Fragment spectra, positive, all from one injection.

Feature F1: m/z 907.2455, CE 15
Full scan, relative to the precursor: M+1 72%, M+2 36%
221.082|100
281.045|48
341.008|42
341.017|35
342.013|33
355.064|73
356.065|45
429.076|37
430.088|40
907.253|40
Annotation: Reads as siloxane background ion. This scan alone may not settle the call. (p = 0.93). It comes off at 1211 s.

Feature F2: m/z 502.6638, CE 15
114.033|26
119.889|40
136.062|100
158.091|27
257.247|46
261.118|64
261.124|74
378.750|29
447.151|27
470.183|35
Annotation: Reads as multiply charged ion. Another ion of the same compound would help confirm this. (p = 0.90) The spectrum may be mixed. It comes off at 512 s.

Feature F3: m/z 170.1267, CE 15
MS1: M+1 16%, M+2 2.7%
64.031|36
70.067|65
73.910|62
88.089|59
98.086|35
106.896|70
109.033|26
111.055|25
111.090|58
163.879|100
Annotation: No annotation. It comes off at 423 s.

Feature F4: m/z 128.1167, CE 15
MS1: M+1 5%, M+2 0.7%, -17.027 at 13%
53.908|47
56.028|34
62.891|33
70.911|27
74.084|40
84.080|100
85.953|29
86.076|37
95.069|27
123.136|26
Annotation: Losses from the precursor: 3 H2O to 74.084. It comes off at 439 s.

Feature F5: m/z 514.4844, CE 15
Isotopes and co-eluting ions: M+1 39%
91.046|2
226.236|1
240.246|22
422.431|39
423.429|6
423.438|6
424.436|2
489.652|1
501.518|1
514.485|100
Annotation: Ranked ion formulas (unconfirmed): C31H64NO4+, score 0.49. It comes off at 131 s.

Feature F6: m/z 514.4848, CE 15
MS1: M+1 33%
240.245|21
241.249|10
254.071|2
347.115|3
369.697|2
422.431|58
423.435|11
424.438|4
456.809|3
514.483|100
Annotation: Ranked ion formulas (unconfirmed): C31H64NO4+, score 0.38. It comes off at 203 s.

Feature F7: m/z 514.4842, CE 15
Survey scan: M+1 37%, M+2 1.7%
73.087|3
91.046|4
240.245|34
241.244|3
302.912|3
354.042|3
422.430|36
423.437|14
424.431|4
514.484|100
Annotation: Ranked ion formulas (unconfirmed): C31H64NO4+, score 0.55. It comes off at 162 s.

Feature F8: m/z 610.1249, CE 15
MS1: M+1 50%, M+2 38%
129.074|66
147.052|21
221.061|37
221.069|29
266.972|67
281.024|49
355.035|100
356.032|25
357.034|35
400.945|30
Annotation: Ranked ion formulas (unconfirmed): C26H28NO14S+, score 0.12. It comes off at 36 s.

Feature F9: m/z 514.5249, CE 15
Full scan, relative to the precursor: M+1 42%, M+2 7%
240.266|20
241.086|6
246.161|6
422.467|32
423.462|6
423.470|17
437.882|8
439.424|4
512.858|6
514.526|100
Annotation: Losses from the precursor: C3H9NO2 to 423.462. It comes off at 357 s.

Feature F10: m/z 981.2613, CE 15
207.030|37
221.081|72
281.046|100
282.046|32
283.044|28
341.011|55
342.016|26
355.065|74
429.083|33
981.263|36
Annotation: Reads as siloxane background ion. This scan alone may not settle the call. (p = 0.88). It comes off at 924 s.

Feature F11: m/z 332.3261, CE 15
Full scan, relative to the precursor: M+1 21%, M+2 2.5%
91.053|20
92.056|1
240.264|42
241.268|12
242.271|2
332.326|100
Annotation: Composition C23H42N+; not identified further. This scan alone may not settle the call. It comes off at 628 s.

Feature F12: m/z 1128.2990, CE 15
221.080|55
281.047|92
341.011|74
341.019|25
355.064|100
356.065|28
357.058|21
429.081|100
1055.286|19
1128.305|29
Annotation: Reads as siloxane background ion. This scan alone may not settle the call. (p = 0.93). It comes off at 1054 s.

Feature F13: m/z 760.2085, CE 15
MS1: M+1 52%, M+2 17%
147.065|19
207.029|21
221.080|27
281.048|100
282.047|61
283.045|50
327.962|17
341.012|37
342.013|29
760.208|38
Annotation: Reads as siloxane background ion. (p = 0.95). It comes off at 918 s.

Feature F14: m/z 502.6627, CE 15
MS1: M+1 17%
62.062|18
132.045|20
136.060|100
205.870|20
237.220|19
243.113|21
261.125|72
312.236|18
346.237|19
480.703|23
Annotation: Reads as multiply charged ion. Another ion of the same compound would help confirm this. (p = 0.90). It comes off at 562 s.

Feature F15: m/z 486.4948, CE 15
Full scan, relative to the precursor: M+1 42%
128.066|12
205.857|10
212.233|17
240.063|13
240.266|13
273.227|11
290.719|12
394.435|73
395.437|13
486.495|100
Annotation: Unknown. It comes off at 417 s.

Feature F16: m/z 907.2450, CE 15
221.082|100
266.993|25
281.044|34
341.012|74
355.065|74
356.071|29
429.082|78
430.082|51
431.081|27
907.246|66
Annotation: Reads as siloxane background ion. This scan alone may not settle the call. (p = 0.90). It comes off at 1487 s.

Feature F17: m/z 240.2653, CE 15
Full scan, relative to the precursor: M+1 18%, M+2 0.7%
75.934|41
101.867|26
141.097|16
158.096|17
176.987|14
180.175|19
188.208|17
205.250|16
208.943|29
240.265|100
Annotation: Tentative composition C16H34N+. May be an in-source fragment. Much of the strong signal is not assigned to this ion. It comes off at 311 s.

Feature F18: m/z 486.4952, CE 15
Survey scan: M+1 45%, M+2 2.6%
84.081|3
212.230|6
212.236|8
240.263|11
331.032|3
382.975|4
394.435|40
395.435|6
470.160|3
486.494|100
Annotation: Losses from the precursor: C3H9NO2 to 395.435. It comes off at 1464 s.

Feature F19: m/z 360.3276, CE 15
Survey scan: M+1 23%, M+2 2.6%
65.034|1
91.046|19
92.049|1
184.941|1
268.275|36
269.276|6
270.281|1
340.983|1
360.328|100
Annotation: Ranked ion formulas (unconfirmed): C21H46NOS+, score 0.10. It comes off at 23 s.

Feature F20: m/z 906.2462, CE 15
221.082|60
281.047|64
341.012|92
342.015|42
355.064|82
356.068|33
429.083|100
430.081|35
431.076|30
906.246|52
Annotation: Reads as siloxane background ion. This scan alone may not settle the call. (p = 0.93). It comes off at 1489 s.

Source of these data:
Acquired on: Waters SYNAPT G2-S
